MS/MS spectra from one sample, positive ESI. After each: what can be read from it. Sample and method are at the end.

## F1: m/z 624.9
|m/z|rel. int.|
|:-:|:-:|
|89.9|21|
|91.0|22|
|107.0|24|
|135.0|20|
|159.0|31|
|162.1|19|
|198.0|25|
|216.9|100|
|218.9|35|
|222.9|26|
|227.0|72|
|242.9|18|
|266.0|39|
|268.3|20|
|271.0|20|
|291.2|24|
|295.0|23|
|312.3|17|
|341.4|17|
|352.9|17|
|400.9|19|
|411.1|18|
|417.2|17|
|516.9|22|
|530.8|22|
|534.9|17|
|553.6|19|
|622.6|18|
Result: Likely inorganic or metal-containing ion. Confidence 0.65. RT 12.7 min.

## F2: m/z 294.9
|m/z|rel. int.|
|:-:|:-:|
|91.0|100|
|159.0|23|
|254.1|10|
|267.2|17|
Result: Likely inorganic or metal-containing ion. Confidence 0.65. RT 13.1 min.

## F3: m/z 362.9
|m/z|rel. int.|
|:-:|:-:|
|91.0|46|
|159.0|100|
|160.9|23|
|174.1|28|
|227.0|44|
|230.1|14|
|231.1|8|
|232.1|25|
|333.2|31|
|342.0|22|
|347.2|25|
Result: Likely inorganic or metal-containing ion. This scan alone may not settle the call. Confidence 0.76. RT 12.8 min.

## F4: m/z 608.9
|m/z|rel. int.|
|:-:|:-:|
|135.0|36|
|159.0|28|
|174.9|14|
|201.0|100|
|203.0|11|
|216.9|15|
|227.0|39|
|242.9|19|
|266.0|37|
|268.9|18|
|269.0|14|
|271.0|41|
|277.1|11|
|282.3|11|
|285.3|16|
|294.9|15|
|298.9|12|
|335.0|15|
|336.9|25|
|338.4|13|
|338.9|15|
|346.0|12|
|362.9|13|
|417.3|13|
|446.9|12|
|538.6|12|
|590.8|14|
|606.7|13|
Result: Likely inorganic or metal-containing ion. Confidence 0.65. RT 12.8 min.

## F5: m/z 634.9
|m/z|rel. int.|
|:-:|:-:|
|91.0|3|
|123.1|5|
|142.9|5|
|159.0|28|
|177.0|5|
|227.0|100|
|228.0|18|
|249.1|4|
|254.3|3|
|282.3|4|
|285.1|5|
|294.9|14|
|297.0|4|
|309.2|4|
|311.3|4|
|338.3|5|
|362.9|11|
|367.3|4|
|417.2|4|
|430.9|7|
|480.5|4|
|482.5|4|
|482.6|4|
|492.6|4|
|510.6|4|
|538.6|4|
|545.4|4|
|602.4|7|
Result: Likely inorganic or metal-containing ion. Confidence 0.80. RT 12.6 min.

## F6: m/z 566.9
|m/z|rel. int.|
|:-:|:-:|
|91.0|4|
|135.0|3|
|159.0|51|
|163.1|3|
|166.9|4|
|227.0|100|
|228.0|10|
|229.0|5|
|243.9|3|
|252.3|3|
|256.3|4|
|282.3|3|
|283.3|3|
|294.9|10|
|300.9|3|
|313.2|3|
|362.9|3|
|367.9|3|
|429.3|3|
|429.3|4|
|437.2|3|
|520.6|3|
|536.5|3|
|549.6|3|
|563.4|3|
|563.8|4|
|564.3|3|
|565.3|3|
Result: Likely inorganic or metal-containing ion. Confidence 0.80. RT 12.6 min.

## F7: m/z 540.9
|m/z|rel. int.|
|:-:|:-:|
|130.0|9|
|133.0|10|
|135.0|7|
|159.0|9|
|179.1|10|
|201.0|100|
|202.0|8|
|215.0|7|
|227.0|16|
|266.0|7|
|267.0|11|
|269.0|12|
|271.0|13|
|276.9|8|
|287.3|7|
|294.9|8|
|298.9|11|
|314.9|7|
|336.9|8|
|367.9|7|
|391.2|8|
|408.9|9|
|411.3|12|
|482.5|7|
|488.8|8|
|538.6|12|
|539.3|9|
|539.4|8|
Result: Likely inorganic or metal-containing ion. Confidence 0.65. RT 12.8 min.

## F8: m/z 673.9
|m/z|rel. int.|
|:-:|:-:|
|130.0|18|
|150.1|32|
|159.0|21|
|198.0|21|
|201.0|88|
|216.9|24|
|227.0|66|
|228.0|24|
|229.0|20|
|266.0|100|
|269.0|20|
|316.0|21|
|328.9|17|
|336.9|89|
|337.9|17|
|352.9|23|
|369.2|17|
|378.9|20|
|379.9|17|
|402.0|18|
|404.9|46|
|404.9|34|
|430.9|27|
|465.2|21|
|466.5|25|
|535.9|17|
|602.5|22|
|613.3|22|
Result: Likely inorganic or metal-containing ion. Confidence 0.65. RT 12.8 min.

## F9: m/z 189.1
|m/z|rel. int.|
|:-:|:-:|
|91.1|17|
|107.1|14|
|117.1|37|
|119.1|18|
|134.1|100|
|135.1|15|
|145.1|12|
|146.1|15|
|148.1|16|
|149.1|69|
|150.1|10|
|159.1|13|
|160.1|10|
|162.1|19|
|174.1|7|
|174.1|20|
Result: Composition C12H17N2+; not identified further. This scan alone may not settle the call. RT 12.9 min.

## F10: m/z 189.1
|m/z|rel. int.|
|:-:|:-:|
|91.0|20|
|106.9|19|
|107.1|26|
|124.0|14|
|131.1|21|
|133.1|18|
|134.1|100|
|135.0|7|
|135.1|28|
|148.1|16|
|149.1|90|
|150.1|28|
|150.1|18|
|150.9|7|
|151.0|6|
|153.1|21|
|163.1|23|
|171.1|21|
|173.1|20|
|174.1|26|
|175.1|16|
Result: Composition C12H17N2+; not identified further. This scan alone may not settle the call. RT 12.4 min.

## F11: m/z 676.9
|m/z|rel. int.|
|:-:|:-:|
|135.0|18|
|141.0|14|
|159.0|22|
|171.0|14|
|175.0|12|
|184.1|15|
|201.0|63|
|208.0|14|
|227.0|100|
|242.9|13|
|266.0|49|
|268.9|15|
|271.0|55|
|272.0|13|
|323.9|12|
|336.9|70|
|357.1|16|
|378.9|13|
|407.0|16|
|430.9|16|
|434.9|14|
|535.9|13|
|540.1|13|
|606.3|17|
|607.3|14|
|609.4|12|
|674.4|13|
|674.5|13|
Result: Likely inorganic or metal-containing ion. Confidence 0.65. RT 12.5 min.

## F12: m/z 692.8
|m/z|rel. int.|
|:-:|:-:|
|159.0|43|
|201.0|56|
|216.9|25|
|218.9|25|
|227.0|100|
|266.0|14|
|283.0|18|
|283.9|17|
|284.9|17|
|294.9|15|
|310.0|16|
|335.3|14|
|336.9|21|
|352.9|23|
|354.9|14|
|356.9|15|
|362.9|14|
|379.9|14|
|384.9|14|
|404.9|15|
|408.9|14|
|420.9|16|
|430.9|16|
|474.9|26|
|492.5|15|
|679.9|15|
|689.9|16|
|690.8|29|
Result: Likely inorganic or metal-containing ion. Confidence 0.65. RT 13.0 min.

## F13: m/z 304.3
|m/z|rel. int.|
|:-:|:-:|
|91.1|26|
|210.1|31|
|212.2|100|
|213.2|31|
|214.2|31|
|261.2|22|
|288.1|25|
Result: [M]+ of C21H38N: Benzododecinium, CCCCCCCCCCCC[N+](C)(C)Cc1ccccc1, or an isomer much like it. RT 12.7 min.

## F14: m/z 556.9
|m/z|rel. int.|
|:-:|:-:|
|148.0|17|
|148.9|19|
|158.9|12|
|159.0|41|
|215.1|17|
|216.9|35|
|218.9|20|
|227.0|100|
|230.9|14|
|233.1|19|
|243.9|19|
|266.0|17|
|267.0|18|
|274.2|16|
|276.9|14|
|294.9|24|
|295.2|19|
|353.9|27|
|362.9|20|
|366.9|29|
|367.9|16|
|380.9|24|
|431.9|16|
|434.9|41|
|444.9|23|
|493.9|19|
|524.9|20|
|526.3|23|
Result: Likely inorganic or metal-containing ion. Confidence 0.65. RT 13.1 min.

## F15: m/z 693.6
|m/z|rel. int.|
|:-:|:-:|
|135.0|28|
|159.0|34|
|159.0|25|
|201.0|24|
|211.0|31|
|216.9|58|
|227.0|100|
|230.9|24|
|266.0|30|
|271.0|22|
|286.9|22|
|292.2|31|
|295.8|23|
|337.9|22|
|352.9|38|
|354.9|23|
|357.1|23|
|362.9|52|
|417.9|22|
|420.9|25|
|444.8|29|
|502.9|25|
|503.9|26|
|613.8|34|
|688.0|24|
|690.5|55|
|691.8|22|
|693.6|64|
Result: Likely inorganic or metal-containing ion. Confidence 0.65. RT 12.9 min.

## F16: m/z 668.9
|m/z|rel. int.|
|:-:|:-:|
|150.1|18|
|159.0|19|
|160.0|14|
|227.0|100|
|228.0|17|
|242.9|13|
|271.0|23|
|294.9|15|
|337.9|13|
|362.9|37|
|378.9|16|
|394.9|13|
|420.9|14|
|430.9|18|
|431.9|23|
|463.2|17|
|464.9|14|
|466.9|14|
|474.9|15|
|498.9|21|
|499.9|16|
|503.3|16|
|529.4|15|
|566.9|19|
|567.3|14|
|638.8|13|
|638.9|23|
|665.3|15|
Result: Likely inorganic or metal-containing ion. Confidence 0.65. RT 13.1 min.

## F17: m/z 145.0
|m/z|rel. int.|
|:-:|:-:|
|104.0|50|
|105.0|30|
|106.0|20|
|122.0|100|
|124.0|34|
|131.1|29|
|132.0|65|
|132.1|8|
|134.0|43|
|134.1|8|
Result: Likely inorganic or metal-containing ion. This scan alone may not settle the call. Confidence 0.78. RT 12.8 min.

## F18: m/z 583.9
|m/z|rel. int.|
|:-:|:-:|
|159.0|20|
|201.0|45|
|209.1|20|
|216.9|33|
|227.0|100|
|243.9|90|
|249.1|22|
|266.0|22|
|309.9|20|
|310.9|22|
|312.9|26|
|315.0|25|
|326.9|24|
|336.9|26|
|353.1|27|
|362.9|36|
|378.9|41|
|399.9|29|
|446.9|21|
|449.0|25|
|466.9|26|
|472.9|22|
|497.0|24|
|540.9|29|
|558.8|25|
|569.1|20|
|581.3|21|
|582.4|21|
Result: Likely inorganic or metal-containing ion. Confidence 0.65. RT 13.1 min.

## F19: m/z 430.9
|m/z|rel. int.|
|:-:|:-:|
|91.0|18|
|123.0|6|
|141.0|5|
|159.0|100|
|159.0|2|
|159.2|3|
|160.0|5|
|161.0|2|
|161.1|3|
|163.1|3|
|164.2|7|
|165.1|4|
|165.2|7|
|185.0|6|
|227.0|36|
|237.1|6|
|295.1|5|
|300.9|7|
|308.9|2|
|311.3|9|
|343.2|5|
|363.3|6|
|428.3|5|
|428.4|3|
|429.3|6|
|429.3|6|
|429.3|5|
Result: Likely inorganic or metal-containing ion. Confidence 0.80. RT 12.8 min.

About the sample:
Organism: Homo sapiens
MS platform: maXis
Sample metadata: material: sputum; method: maXis qTOF, positive mode; extract: ethyl acetate then methanol; clinical group: cystic fibrosis
Dataset: 4y longitudinal
